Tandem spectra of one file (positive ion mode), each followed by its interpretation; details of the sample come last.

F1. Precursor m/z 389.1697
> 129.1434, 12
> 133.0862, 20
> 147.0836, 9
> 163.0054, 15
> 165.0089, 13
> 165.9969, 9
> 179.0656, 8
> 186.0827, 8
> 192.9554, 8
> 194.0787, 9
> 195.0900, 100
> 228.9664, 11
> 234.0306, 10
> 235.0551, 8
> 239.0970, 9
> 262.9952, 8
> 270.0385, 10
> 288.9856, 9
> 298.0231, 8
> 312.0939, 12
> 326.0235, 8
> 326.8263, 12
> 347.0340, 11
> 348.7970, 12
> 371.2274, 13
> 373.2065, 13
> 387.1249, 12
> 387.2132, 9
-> Possibly a dimer of the ion at 195.0900. Small ions: 133.0862 C6H13O3+. Often a marker: 133.0862 (polyethylene glycol unit); isomers are possible. No confident formula. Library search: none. Elutes at 2.6 min.

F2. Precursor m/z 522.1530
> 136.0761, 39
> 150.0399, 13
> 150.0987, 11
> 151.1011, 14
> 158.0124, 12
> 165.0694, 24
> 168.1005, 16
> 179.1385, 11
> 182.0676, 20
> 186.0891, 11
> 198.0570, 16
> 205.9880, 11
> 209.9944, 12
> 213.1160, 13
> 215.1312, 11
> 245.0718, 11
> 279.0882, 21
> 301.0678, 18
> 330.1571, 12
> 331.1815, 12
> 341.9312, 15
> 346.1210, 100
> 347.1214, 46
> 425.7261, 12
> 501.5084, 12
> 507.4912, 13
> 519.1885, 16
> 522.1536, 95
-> Losses from the precursor: C6H8O6 to 346.1210. Small ions: 136.0761 C8H10NO+. Often a marker: 136.0761 (tyrosine immonium); isomers are possible. No confident formula. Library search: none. Elutes at 2.8 min.

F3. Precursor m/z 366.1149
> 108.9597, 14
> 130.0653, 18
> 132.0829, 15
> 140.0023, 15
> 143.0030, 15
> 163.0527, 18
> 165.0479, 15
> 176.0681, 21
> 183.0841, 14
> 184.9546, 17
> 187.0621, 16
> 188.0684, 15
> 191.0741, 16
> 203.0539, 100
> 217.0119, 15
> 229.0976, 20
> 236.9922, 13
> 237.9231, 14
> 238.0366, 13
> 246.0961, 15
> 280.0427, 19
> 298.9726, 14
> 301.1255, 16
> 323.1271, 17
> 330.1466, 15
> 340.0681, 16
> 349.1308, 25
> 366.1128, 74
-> Small ions: 130.0653 C9H8N+. Often a marker: 130.0653 (indole methylene); isomers are possible. No confident formula. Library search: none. Elutes at 0.6 min.

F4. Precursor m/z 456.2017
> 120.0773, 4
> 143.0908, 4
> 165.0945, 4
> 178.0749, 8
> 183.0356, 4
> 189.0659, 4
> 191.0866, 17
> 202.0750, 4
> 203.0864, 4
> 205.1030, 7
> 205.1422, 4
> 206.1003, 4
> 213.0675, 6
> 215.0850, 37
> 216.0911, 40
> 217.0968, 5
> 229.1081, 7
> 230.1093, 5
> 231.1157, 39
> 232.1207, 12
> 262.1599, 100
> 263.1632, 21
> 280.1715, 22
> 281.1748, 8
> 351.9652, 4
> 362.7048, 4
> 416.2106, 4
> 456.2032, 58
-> C25H30NO7+; most likely C25H29NO7 as [M+H]+. No structure assigned. A better scan would help confirm this. Elutes at 3.3 min.
Peak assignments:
191.0866 C15H11+
203.0864 C16H11+
215.0850 C17H11+
229.1081 C11H17O5+
262.1599 C19H20N+
456.2032 precursor
Possible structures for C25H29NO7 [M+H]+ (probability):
CNCCC=C1c2ccccc2CC(OC2OC(C(=O)O)C(O)C(O)C2O)c2ccccc21, p=0.19
CN(CCC=C1c2ccccc2CC(O)c2ccccc21)C1OC(C(=O)O)C(O)C(O)C1O, p=0.18
other, p=0.63

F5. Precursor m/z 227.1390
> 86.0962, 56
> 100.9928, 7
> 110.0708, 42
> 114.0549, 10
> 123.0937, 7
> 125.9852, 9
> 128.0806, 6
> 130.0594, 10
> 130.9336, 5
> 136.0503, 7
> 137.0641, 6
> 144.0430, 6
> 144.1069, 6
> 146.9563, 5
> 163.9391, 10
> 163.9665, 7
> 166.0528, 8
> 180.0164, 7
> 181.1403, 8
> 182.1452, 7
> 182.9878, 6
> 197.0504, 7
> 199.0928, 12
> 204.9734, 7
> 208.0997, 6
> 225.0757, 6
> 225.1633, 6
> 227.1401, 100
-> Best ion formula, uncertain: C11H19N2O3+. Elutes at 2.9 min.

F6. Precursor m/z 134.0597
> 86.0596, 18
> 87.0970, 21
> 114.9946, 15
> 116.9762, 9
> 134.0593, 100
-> Best ion formula, uncertain: C8H8NO+. Elutes at 1.8 min.

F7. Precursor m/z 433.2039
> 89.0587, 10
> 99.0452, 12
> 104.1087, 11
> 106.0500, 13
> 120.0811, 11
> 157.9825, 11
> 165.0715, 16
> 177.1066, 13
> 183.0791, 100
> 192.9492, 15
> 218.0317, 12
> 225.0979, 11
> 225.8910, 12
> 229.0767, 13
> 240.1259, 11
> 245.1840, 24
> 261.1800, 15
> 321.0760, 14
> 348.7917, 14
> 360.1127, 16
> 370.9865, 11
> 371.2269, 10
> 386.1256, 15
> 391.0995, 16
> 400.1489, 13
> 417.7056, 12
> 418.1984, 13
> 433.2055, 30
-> Small ions: 120.0811 C8H10N+, 106.0500 C3H8NO3+. No confident formula. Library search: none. Elutes at 2.8 min.

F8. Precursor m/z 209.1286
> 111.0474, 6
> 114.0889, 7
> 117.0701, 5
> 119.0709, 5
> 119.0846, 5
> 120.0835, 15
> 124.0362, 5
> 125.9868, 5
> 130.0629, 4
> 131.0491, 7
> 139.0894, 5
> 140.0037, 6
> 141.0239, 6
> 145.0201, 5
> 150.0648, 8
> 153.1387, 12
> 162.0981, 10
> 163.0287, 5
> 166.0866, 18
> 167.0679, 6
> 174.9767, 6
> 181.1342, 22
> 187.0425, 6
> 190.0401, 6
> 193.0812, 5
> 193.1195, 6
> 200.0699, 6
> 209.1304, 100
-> Losses from the precursor: CO to 181.1342. Small ions: 153.1387 C9H17N2+, 117.0701 C9H9+. No confident formula. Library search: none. Elutes at 3.2 min.

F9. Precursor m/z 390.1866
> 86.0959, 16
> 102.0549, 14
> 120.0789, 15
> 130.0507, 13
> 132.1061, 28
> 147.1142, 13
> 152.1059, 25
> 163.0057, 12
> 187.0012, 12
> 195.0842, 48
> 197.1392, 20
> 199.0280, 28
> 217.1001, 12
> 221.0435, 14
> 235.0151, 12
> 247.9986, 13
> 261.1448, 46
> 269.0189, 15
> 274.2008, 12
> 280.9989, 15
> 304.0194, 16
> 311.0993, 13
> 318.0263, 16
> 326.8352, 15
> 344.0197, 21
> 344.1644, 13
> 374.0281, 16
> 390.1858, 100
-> Losses from the precursor: C5H7NO3 to 261.1448. Small ions: 102.0549 C4H8NO2+, 86.0959 C5H12N+. Often a marker: 86.0959 (leucine or isoleucine immonium); isomers are possible. No confident formula. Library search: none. Elutes at 2.5 min.

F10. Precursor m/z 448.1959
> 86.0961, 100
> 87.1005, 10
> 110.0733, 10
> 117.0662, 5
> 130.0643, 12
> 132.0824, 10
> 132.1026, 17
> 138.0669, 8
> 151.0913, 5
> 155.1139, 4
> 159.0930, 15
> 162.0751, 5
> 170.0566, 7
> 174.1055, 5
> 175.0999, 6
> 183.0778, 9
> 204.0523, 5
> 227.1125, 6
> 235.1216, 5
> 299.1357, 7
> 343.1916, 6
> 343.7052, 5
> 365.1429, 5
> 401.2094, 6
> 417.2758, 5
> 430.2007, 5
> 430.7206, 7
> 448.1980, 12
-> Small ions: 132.1026 C6H14NO2+, 86.0961 C5H12N+. Often a marker: 86.0961 (leucine or isoleucine immonium); isomers are possible. No confident formula. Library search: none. Elutes at 3.5 min.

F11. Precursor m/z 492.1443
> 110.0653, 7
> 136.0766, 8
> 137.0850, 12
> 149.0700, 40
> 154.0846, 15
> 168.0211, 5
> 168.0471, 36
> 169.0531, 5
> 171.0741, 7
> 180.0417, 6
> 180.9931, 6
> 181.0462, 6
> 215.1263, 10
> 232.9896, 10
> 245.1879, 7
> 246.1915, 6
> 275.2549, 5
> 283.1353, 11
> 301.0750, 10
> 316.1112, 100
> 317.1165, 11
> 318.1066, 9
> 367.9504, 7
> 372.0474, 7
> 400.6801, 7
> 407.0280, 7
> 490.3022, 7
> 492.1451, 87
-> Best ion formula, uncertain: C22H26N3O8S+. Elutes at 2.8 min.
Peak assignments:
136.0766 C8H10NO+
168.0471 C8H10NOS+
181.0462 C4H9N2O6+
301.0750 C13H17O6S+
316.1112 C16H18N3O2S+
318.1066 C19H16N3S+
372.0474 C16H10N3O8+
492.1451 precursor
Possible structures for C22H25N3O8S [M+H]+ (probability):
COc1ccc2nc(SCc3c(C)c(=O)c(C)cn3C3OC(C(=O)O)C(O)C(O)C3O)[nH]c2c1 (in silico), p=0.11
other, p=0.89

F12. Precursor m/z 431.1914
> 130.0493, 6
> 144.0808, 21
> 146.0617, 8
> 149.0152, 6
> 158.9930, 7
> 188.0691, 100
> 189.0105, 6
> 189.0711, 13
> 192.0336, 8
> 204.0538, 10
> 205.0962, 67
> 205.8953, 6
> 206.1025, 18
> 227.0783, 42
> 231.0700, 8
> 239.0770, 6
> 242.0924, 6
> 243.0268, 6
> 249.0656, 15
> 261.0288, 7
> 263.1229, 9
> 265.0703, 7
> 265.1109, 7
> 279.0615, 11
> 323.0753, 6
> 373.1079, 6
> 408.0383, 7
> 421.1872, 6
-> Small ions: 144.0808 C10H10N+, 130.0493 C5H8NO3+. No confident formula. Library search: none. Elutes at 2.0 min.

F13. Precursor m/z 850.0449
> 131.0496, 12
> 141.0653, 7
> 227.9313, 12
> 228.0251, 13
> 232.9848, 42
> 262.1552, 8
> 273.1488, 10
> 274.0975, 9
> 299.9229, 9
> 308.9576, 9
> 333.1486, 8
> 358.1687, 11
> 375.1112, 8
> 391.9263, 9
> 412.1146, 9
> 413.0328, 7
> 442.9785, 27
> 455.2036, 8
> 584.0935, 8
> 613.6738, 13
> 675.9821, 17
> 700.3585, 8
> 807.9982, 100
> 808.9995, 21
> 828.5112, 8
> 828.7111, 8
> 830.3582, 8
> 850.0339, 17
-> Losses from the precursor: C3H6 to 807.9982. Small ions: 141.0653 C6H9N2O2+. No confident formula. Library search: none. Elutes at 2.7 min.

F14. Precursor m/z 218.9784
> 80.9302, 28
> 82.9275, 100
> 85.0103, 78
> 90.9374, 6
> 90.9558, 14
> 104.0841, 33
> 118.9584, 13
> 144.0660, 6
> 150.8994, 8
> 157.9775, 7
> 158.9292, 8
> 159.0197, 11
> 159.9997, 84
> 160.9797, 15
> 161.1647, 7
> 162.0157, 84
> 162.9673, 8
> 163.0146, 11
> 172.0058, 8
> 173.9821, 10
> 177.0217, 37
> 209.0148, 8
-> No confident formula. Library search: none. Elutes at 0.3 min.

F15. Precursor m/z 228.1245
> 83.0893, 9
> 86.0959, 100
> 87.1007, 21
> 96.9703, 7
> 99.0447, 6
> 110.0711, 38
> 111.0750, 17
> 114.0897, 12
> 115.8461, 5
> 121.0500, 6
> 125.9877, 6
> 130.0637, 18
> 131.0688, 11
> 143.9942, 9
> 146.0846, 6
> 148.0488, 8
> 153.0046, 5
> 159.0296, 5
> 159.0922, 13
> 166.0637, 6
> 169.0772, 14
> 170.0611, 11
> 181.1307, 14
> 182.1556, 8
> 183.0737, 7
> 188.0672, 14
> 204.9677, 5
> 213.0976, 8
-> Small ions: 159.0922 C10H11N2+, 110.0711 C5H8N3+, 99.0447 C5H7O2+, 86.0959 C5H12N+. Often a marker: 110.0711 (histidine immonium), 86.0959 (leucine or isoleucine immonium); isomers are possible. Formula candidates: C12H14N5+ (score 0.17, explains 30%). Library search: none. Elutes at 2.9 min.

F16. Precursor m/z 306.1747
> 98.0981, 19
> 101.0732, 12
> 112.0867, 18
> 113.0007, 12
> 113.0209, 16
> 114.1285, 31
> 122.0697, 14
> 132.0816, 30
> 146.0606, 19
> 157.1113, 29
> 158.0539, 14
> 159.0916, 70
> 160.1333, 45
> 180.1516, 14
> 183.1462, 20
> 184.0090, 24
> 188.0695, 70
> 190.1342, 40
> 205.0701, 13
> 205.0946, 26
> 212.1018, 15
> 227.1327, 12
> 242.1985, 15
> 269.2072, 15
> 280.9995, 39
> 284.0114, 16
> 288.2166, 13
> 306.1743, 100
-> Small ions: 160.1333 C8H18NO2+, 159.0916 C10H11N2+, 132.0816 C9H10N+, 114.1285 C7H16N+, 112.0867 C5H10N3+. Often a marker: 159.0916 (tryptophan immonium); isomers are possible. No confident formula. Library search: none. Elutes at 2.7 min.

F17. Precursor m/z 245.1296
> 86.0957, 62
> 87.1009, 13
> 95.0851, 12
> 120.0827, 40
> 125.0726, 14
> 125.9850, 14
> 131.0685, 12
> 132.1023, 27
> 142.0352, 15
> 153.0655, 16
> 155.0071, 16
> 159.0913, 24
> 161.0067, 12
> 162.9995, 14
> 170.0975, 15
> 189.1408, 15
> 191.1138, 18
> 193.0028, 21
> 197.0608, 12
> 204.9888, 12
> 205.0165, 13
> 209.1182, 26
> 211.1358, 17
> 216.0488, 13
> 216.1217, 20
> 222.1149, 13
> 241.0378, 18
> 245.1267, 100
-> Losses from the precursor: C2H5NO2 to 170.0975. Small ions: 159.0913 C10H11N2+, 95.0851 C7H11+. Often a marker: 159.0913 (tryptophan immonium); isomers are possible. No confident formula. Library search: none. Elutes at 3.2 min.

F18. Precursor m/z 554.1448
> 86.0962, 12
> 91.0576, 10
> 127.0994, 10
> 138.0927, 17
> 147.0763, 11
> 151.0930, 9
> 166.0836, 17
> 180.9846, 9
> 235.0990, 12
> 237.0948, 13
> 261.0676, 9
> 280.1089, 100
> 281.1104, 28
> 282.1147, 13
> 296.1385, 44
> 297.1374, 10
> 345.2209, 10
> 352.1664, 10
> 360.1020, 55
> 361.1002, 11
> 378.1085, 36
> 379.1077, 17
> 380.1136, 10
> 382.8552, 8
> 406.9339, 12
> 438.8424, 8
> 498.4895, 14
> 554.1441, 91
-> Small ions: 147.0763 C5H11N2O3+, 86.0962 C5H12N+. Formula candidates: C23H28N3O11S+ (score 0.30, explains 84%). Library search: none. Elutes at 3.4 min.

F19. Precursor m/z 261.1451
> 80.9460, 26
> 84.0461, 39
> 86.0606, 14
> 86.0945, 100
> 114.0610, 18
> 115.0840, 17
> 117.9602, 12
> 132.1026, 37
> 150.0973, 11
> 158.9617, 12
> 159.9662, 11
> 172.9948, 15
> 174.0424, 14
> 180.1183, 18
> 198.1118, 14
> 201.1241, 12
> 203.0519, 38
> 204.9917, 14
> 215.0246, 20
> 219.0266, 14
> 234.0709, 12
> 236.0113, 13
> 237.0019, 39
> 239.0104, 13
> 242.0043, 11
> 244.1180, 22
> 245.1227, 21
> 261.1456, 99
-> Best ion formula, uncertain: C11H21N2O5+. Much of the strong signal is not assigned to this ion. Elutes at 0.8 min.

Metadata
Organism: Homo sapiens
Instrument: maXis 4G
Preparation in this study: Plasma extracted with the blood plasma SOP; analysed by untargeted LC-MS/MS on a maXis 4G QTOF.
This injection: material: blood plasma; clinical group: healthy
Dataset: Nobel twin study blood plasma
Keywords: blood, serum, twins, NAFLD, Cirrhosis
MassIVE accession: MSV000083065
